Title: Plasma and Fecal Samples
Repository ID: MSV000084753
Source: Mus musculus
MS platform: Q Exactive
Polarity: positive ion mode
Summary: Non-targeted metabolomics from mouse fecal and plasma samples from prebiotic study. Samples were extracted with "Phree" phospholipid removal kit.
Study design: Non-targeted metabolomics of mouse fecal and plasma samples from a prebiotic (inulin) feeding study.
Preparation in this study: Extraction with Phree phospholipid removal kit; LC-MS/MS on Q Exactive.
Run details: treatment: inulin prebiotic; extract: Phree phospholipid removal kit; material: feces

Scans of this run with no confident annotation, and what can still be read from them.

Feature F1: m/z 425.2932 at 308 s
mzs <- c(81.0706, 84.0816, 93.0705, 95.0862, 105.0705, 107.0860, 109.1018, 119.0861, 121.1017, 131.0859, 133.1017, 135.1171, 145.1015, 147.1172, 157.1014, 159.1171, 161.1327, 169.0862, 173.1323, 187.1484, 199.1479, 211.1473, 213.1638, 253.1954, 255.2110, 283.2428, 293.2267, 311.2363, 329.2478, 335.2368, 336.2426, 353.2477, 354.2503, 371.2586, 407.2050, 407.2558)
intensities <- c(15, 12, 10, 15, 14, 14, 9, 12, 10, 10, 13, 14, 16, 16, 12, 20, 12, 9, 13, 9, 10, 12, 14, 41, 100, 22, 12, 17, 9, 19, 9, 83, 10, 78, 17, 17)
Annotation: By mass alone: 173.1323 C13H17+, 161.1327 C12H17+, 159.1171 C12H15+, 157.1014 C12H13+, 147.1172 C11H15+, 145.1015 C11H13+, 135.1171 C10H15+, 133.1017 C10H13+, 131.0859 C10H11+, 121.1017 C9H13+, 119.0861 C9H11+, 109.1018 C8H13+, 107.0860 C8H11+, 105.0705 C8H9+, 95.0862 C7H11+, 93.0705 C7H9+, 84.0816 C5H10N+, 81.0706 C6H9+. No confident formula. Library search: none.

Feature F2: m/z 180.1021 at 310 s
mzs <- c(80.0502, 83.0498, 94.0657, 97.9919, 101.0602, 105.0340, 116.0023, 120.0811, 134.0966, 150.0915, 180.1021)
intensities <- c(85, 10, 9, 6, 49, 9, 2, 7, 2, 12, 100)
annotation <- c("C5H6N+ (C5H8O2 lost)", "C5H7O+ (C5H7NO lost)", "C6H8N+ (C4H6O2 lost)", NA, "C5H9O2+ (C5H5N lost)", "C7H5O+ (C3H9NO lost)", NA, "C8H10N+ (C2H4O2 lost)", NA, "C9H12NO+ (CH2O lost)", "C10H14NO2+ precursor")
Annotation: Tentatively carboxybutylpyridinium, O=C(O)CCCC[n+]1ccccc1 (C10H14NO2, [M]+).
Possible structures for C10H14NO2 [M]+ (probability): carboxybutylpyridinium, O=C(O)CCCC[n+]1ccccc1, p=68%; other, p=32%

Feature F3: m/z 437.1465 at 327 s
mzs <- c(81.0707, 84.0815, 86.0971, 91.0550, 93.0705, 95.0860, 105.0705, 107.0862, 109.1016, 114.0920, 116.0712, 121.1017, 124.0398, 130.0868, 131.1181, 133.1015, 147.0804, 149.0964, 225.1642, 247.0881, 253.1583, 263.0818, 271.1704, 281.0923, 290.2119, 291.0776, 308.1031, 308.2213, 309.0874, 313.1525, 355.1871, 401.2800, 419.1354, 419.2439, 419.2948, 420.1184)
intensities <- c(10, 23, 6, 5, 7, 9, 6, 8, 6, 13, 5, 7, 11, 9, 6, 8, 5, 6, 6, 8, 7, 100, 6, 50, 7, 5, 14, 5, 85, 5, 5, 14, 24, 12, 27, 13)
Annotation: Neutral losses: H2O to 419.1354, C5H7NO3 to 308.1031. Candidate ion formulas, none certain: C22H21N4O6+ 0.76. Top candidate: [M+H]+ of C22H20N4O6. If C22H21N4O6+: peaks explained: 420.1184 C22H18N3O6+, 419.1354 C22H19N4O5+, 309.0874 C17H13N2O4+, 308.1031 C17H14N3O3+, 291.0776 C17H11N2O3+, 281.0923 C16H13N2O3+, 263.0818 C16H11N2O2+, 247.0881 C16H11N2O+, 149.0964 C10H13O+, 147.0804 C10H11O+, 133.1015 C10H13+, 130.0868 C6H12NO2+, 124.0398 C6H6NO2+, 121.1017 C9H13+, 116.0712 C5H10NO2+, 114.0920 C6H12NO+, 109.1016 C8H13+, 107.0862 C8H11+, 105.0705 C8H9+, 95.0860 C7H11+, 93.0705 C7H9+, 91.0550 C7H7+, 86.0971 C5H12N+, 84.0815 C5H10N+, 81.0707 C6H9+. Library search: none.

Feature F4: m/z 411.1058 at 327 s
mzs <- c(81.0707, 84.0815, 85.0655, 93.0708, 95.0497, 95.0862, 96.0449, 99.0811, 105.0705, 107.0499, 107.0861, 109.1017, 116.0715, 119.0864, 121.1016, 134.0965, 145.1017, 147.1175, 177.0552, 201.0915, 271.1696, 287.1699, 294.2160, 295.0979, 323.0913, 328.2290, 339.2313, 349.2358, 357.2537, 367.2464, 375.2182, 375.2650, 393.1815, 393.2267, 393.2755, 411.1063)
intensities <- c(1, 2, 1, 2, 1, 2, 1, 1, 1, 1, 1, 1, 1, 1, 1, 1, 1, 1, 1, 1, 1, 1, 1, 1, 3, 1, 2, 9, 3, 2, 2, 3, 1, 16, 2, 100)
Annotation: By mass alone: 147.1175 C11H15+, 145.1017 C11H13+, 134.0965 C9H12N+, 121.1016 C9H13+, 119.0864 C9H11+, 116.0715 C5H10NO2+, 109.1017 C8H13+, 107.0861 C8H11+, 107.0499 C7H7O+, 105.0705 C8H9+, 99.0811 C6H11O+, 96.0449 C5H6NO+, 95.0862 C7H11+, 95.0497 C6H7O+, 93.0708 C7H9+, 85.0655 C5H9O+, 84.0815 C5H10N+, 81.0707 C6H9+. No confident formula. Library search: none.

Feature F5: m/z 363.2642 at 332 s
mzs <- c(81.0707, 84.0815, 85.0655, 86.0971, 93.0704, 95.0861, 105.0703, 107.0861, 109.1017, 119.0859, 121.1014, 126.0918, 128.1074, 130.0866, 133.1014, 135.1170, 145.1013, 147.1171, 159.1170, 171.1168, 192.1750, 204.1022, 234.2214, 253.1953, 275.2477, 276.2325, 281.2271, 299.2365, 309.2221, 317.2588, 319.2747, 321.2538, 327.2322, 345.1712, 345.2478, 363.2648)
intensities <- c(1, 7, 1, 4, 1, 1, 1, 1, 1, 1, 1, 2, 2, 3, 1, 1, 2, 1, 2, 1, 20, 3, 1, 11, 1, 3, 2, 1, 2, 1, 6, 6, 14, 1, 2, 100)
annotation <- c("C6H9+", "C5H10N+", "C5H9O+", "C5H12N+", "C7H9+", "C7H11+", "C8H9+", "C8H11+", "C8H13+", "C9H11+", NA, "C7H12NO+", "C7H14NO+", "C6H12NO2+", "C10H13+", "C10H15+", "C11H13+", "C11H15+", "C12H15+", "C13H15+ (C8H20N2O3 lost)", "C13H22N+ (C8H13NO3 lost)", "C12H14NO2+ (C9H21NO lost)", "C16H28N+ (C5H7NO3 lost)", "C19H25+ (C2H10N2O3 lost)", "C18H31N2+ (C3H4O3 lost)", "C18H30NO+ (C3H5NO2 lost)", NA, NA, NA, "C20H33N2O+ (CH2O2 lost)", "C20H35N2O+ (CO2 lost)", "C19H33N2O2+ (C2H2O lost)", NA, NA, NA, "C21H35N2O3+ precursor")
Annotation: Ion formula probably C21H35N2O3+. This scan alone may not settle the call.

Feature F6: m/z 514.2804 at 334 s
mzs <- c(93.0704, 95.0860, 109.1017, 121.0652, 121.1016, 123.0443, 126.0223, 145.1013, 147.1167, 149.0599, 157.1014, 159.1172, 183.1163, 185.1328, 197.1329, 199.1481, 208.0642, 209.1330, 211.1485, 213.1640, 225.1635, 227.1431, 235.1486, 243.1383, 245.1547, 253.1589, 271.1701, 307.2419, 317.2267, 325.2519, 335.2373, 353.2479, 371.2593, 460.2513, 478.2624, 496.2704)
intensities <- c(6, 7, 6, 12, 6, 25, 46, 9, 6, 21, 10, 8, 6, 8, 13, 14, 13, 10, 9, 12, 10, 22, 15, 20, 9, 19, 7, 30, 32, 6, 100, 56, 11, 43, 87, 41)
annotation <- c("C7H9+", "C7H11+", "C8H13+", "C8H9O+", "C9H13+", "C7H7O2+", "C2H8NO3S+", "C11H13+", "C11H15+", "C9H9O2+", "C12H13+", "C12H15+", "C14H15+", "C14H17+", "C15H17+", "C15H19+", "C7H14NO4S+", "C16H17+", "C16H19+", "C16H21+", "C17H21+", "C16H19O+", "C18H19+", "C16H19O2+", "C16H21O2+", "C18H21O+", "C18H23O2+", "C23H31+", "C24H29+ (C2H15NO7S lost)", "C23H33O+ (C3H11NO6S lost)", "C24H31O+ (C2H13NO6S lost)", "C24H33O2+ (C2H11NO5S lost)", "C24H35O3+ (C2H9NO4S lost)", "C26H38NO4S+ (3 H2O lost)", "C26H40NO5S+ (2 H2O lost)", NA)
Annotation: C26H44NO7S+; most likely C26H43NO7S as [M+H]+. No structure assigned. Class: Steroids and steroid derivatives.
Possible structures for C26H43NO7S [M+H]+ (probability): 7-oxo-taurodeoxycholate, CC(CCC(=O)NCCS(=O)(=O)O)C1CCC2C3C(=O)CC4CC(O)CCC4(C)C3CC(O)C12C, p=7%; CC(CCC(=O)NCCS(=O)(=O)O)C1CCC2C3C(=O)C(O)C4CC(O)CCC4(C)C3CCC12C (in silico), p=6%; other, p=87%

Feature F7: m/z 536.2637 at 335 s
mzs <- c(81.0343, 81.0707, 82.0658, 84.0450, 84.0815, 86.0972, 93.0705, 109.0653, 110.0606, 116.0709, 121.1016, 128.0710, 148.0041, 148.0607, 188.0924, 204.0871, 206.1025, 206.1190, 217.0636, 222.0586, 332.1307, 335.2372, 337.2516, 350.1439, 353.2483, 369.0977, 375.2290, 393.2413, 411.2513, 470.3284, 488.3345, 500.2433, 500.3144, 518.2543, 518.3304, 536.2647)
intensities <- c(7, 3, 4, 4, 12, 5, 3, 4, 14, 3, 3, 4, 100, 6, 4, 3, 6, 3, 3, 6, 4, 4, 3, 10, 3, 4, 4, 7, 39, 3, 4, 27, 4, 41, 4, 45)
annotation <- c("C5H5O+", NA, "C5H8N+", NA, "C5H10N+", "C5H12N+", NA, "C7H9O+", "C6H8NO+", NA, NA, "C6H10NO2+", NA, "C5H10NO4+", "C8H14NO4+", NA, "C8H16NO5+", NA, NA, NA, NA, NA, NA, "C18H24NO4S+ (C8H19NaO3 lost)", NA, NA, NA, NA, "C24H36NaO4+ (C2H7NO3S lost)", NA, NA, NA, NA, "C26H41NNaO6S+ (H2O lost)", NA, "C26H43NNaO7S+ precursor")
Annotation: C26H43NNaO7S+; most likely C26H43NO7S as [M+Na]+. No structure assigned. Class: Steroids and steroid derivatives.

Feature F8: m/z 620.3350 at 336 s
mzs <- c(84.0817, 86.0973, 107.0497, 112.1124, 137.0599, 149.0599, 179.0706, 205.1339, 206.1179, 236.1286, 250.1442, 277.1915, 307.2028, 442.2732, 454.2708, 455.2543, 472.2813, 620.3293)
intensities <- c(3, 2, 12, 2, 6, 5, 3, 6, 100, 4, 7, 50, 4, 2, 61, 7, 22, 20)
annotation <- c(NA, NA, "C7H7O+", NA, "C8H9O2+", "C9H9O2+", NA, "C12H17N2O+", "C12H16NO2+", "C13H18NO3+", "C14H20NO3+", "C16H25N2O2+", NA, NA, "C26H36N3O4+ (C9H10O3 lost)", "C26H35N2O5+ (C9H11NO2 lost)", "C26H38N3O5+ (C9H8O2 lost)", "C35H46N3O7+ precursor")
Annotation: C35H46N3O7+; most likely C35H45N3O7 as [M+H]+. No structure assigned.
Possible structures for C35H45N3O7 [M+H]+ (probability): COc1cc(CCC(=O)NCCCCN(CCCNC(=O)CCc2ccc(O)cc2)C(=O)CCc2ccc(O)cc2)ccc1O (in silico), p=11%; COc1cc(CCC(=O)N(CCCCNC(=O)CCc2ccc(O)cc2)CCCNC(=O)CCc2ccc(O)cc2)ccc1O (in silico), p=3%; other, p=86%
